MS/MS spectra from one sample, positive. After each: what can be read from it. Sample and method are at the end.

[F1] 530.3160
DOMINANT (above 50% of base peak):
229.1553 [C11H21N2O3+]
INTERMEDIATE (10-50%):
70.0665, 157.0988, 197.1318 [C15H17+], 298.1812, 316.1834 [C9H26N5O7+], 316.1977 [C13H26N5O4+], 530.3090
MINOR (below 10%):
181.1285 [C5H17N4O3+], 281.1615, 284.1558 [C8H22N5O6+], 316.1708 [C10H26N3O8+], 369.1705, 512.2108
-> Tentative composition C24H44N5O8+. (p = 0.51). Retention time: 671 s.

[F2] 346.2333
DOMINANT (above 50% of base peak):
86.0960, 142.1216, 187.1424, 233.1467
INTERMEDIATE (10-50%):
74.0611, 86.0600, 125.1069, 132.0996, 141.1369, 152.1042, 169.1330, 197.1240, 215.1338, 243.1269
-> Composition C16H32N3O5+; not identified further. A better scan would help confirm this. Retention time: 672 s.

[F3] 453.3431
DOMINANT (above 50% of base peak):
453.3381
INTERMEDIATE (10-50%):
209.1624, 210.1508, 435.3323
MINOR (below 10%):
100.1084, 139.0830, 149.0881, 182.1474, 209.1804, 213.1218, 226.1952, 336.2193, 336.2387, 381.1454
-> Precursor loses H2O to 435.3323. No formula scored well. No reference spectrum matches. Retention time: 672 s.

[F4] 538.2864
DOMINANT (above 50% of base peak):
229.1543 [C11H21N2O3+]
INTERMEDIATE (10-50%):
70.0685, 330.2027 [C15H28N3O5+], 492.2698, 520.2614, 520.2839, 538.2836 [precursor]
MINOR (below 10%):
181.0959, 183.1510, 281.0503 [C10H9N4O6+], 283.0519, 335.1704, 363.1663 [C17H23N4O5+], 379.1899
-> C25H40N5O8+; most likely C25H39N5O8 as [M+H]+. No structure assigned. This ion alone may not settle the call. (p = 0.81). Retention time: 672 s.

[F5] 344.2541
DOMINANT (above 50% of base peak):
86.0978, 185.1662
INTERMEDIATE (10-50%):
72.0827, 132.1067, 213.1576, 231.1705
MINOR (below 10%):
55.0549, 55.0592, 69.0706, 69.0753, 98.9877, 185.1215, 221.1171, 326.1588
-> Tentative composition C17H34N3O4+. This spectrum alone may not be enough to confirm it. Retention time: 673 s.

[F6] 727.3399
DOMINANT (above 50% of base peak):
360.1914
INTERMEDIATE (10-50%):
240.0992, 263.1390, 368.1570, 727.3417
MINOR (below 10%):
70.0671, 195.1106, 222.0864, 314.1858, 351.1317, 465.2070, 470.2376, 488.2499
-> Tentative formulas, best first: C33H51N4O14+ 0.10. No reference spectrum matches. Retention time: 674 s.

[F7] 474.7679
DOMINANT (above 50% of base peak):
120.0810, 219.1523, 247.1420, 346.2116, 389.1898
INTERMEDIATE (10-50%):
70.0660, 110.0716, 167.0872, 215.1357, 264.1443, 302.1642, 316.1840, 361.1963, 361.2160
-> Small ions: 120.0810 C8H10N+, 70.0660 C4H8N+. Often a marker: 120.0810 (phenylalanine immonium), 70.0660 (proline immonium); isomers are possible. No formula scored well. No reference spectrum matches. Retention time: 674 s.

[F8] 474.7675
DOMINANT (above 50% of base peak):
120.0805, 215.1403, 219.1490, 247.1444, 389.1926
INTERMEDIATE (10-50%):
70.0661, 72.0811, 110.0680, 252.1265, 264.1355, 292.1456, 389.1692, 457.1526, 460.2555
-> Small ions: 120.0805 C8H10N+, 72.0811 C4H10N+, 70.0661 C4H8N+. Often a marker: 120.0805 (phenylalanine immonium), 70.0661 (proline immonium); isomers are possible. No formula scored well. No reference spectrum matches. Retention time: 676 s.

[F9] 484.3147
DOMINANT (above 50% of base peak):
226.1202, 369.2522
INTERMEDIATE (10-50%):
70.0652 [C4H8N+], 72.0827, 86.0964 [C5H12N+], 171.1158 [C13H15+], 177.0567 [C13H7N+•], 185.1670, 213.1558, 270.1829, 286.1674 [C14H24NO5+], 341.2539 [C17H33N4O3+], 466.2239, 484.3153 [precursor]
-> Tentative composition C23H42N5O6+. A better scan would help confirm this. (p = 0.80). Retention time: 676 s.

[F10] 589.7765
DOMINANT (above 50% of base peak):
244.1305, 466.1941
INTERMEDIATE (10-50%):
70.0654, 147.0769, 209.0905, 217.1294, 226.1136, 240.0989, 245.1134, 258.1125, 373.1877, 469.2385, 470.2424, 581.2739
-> Small ions: 70.0654 C4H8N+. Often a marker: 70.0654 (proline immonium); isomers are possible. No formula scored well. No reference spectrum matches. Retention time: 677 s.

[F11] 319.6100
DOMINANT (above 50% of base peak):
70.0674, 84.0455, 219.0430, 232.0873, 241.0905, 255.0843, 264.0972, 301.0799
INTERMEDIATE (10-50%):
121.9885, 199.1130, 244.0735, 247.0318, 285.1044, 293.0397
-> Small ions: 84.0455 C4H6NO+. Often a marker: 84.0455 (glutamate or glutamine fragment); isomers are possible. No formula scored well. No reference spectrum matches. Retention time: 678 s.

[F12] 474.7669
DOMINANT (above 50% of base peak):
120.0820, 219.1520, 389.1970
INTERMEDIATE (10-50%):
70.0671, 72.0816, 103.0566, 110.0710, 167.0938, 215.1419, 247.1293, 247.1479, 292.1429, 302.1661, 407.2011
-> Small ions: 120.0820 C8H10N+, 72.0816 C4H10N+. Often a marker: 120.0820 (phenylalanine immonium); isomers are possible. No formula scored well. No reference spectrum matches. Retention time: 678 s.

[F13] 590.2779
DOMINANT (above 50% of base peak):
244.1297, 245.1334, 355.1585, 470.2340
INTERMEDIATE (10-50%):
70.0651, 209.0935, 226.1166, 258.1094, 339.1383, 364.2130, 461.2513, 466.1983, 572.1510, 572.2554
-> Small ions: 70.0651 C4H8N+. Often a marker: 70.0651 (proline immonium); isomers are possible. No formula scored well. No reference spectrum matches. Retention time: 678 s.

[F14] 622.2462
DOMINANT (above 50% of base peak):
622.2476 [precursor]
INTERMEDIATE (10-50%):
396.1526, 493.2050 [C24H30N4NaO6+]
MINOR (below 10%):
231.0741, 249.0849, 285.1233, 350.1441, 378.1395, 414.1629, 475.1947, 576.2167, 576.2416 [C28H35N5NaO7+ loss of CH2O2], 604.2354 [C29H35N5NaO8+ loss of H2O]
-> C29H37N5NaO9+; most likely C29H37N5O9 as [M+Na]+. No structure assigned. This ion alone may not settle the call. (p = 0.86). Retention time: 678 s.

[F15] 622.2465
DOMINANT (above 50% of base peak):
622.2476 [precursor]
INTERMEDIATE (10-50%):
396.1520, 493.2046 [C24H30N4NaO6+]
MINOR (below 10%):
231.0742, 249.0832, 267.0958, 285.1203, 350.1465, 378.1402, 447.1969, 475.1949, 576.2398 [C28H35N5NaO7+ loss of CH2O2], 604.2333, 620.2791
-> C29H37N5NaO9+; most likely C29H37N5O9 as [M+Na]+. No structure assigned. This ion alone may not settle the call. (p = 0.86). Retention time: 679 s.

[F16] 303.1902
DOMINANT (above 50% of base peak):
84.0824, 130.0857 [C6H12NO2+]
INTERMEDIATE (10-50%):
72.0825, 211.0638
MINOR (below 10%):
55.0568, 56.0543, 70.0670, 86.0959, 128.0622, 146.1185 [C7H16NO2+], 229.1509, 257.0648, 257.0788, 278.0434
-> C14H27N2O5+; most likely C14H26N2O5 as [M+H]+. No structure assigned. (p = 0.86). Retention time: 681 s.

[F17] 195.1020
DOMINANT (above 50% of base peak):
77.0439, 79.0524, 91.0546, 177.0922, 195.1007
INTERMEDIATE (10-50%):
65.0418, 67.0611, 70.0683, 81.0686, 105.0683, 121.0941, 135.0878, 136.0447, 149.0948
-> Tentative composition C11H15O3+. Some main peaks are unassigned, so the spectrum may be mixed. Retention time: 682 s.

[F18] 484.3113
DOMINANT (above 50% of base peak):
286.1765 [C13H24N3O4+]
INTERMEDIATE (10-50%):
70.0673, 155.0814 [C7H11N2O2+]
MINOR (below 10%):
72.0821, 127.0862, 171.1476, 189.1208, 484.3133 [precursor]
-> C23H42N5O6+; most likely C23H41N5O6 as [M+H]+. No structure assigned. (p = 0.81). Retention time: 683 s.

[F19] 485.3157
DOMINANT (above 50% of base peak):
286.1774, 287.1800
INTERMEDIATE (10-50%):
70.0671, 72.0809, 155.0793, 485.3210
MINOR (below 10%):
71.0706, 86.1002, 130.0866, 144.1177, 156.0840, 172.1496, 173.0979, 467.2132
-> Composition C23H42N5O6+; not identified further. The selected precursor is its M+1 isotope peak. Retention time: 684 s.

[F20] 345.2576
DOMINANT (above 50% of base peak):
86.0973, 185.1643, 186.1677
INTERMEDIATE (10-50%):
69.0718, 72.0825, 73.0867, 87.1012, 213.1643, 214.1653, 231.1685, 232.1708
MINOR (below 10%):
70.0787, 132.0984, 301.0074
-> Composition C17H34N3O4+; not identified further. The selected precursor is its M+1 isotope peak. Retention time: 684 s.

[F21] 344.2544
DOMINANT (above 50% of base peak):
72.0815 [C4H10N+], 86.0958 [C5H12N+], 185.1629
INTERMEDIATE (10-50%):
69.0700 [C5H9+], 213.1585 [C11H21N2O2+], 231.1674
MINOR (below 10%):
55.0557, 132.1008
-> Tentatively Val-Leu-Ile, CCC(C)C(NC(=O)C(CC(C)C)NC(=O)C(N)C(C)C)C(=O)O or a related isomer (C17H33N3O4, [M+H]+). (p = 0.52). Retention time: 685 s.
Chance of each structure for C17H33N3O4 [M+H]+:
  Val-Ile-Ile, CCC(C)C(NC(=O)C(NC(=O)C(N)C(C)C)C(C)CC)C(=O)O, p=0.06
  Val-Ile-Leu, CCC(C)C(NC(=O)C(N)C(C)C)C(=O)NC(CC(C)C)C(=O)O, p=0.04
  Val-Leu-Ile, CCC(C)C(NC(=O)C(CC(C)C)NC(=O)C(N)C(C)C)C(=O)O, p=0.03
  other, p=0.87

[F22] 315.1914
DOMINANT (above 50% of base peak):
144.1027 [C7H14NO2+]
INTERMEDIATE (10-50%):
70.0663 [C4H8N+], 98.0994
MINOR (below 10%):
69.0717, 76.0407, 120.0844, 147.0771 [C5H11N2O3+], 167.0585, 217.0409, 245.0567, 297.1551
-> C15H27N2O5+; most likely C15H26N2O5 as [M+H]+. No structure assigned. Likely class: Carboxylic acids and derivatives. (p = 0.88). Retention time: 687 s.

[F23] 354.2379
DOMINANT (above 50% of base peak):
70.0673, 144.1018 [C7H14NO2+], 241.1563 [C12H21N2O3+]
INTERMEDIATE (10-50%):
86.0960 [C5H12N+], 183.1468, 211.1466, 354.2340
MINOR (below 10%):
98.0615, 126.0568, 195.1494 [C11H19N2O+], 205.1354, 211.0625, 252.0652, 278.1010
-> Tentative composition C18H32N3O4+. This spectrum alone may not be enough to confirm it. (p = 0.64). Retention time: 687 s.

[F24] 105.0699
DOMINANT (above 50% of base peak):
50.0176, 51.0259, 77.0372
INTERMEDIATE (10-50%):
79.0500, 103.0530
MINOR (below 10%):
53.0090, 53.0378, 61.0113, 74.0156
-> Tentative composition C8H9+. Possibly formed in the source. Some main peaks are unassigned, so the spectrum may be mixed. Retention time: 687 s.

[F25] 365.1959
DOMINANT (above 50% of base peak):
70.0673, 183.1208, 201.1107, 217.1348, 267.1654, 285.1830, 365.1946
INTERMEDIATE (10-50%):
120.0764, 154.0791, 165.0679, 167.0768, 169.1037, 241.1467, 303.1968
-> No formula scored well. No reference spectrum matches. Retention time: 691 s.

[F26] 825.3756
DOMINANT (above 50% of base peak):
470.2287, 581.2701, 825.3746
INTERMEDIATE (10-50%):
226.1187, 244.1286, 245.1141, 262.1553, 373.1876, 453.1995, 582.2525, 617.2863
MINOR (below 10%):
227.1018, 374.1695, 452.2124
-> No formula scored well. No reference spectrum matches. Retention time: 692 s.

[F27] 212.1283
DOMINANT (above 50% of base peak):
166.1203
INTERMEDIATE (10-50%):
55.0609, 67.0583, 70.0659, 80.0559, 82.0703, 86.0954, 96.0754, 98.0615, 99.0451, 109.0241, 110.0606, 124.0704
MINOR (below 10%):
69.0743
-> Small ions: 99.0451 C5H7O2+, 86.0954 C5H12N+, 70.0659 C4H8N+. Often a marker: 86.0954 (leucine or isoleucine immonium); isomers are possible. No formula scored well. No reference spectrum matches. Retention time: 693 s.

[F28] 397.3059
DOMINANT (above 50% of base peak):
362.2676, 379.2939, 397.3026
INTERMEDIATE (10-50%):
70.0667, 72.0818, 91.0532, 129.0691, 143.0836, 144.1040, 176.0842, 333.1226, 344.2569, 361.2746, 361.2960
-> Tentative formulas, best first: C22H41N2O4+ 0.91. Top candidate: [M+H]+ of C22H40N2O4. If C22H41N2O4+: assigned ions: 379.2939 C22H39N2O3+, 362.2676 C22H36NO3+, 344.2569 C22H34NO2+, 129.0691 C10H9+, 91.0532 C7H7+, 72.0818 C4H10N+. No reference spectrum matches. Retention time: 694 s.

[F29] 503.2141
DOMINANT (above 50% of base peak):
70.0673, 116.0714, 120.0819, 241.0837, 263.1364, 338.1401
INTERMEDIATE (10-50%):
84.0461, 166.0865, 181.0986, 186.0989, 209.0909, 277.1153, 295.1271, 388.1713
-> Small ions: 120.0819 C8H10N+, 116.0714 C5H10NO2+. Often a marker: 120.0819 (phenylalanine immonium); isomers are possible. No formula scored well. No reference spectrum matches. Retention time: 694 s.

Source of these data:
Source given for the study: vinegar
MS platform: Agilent 5977B,  TripleTOF5600
Material: commercial vinegar
Title: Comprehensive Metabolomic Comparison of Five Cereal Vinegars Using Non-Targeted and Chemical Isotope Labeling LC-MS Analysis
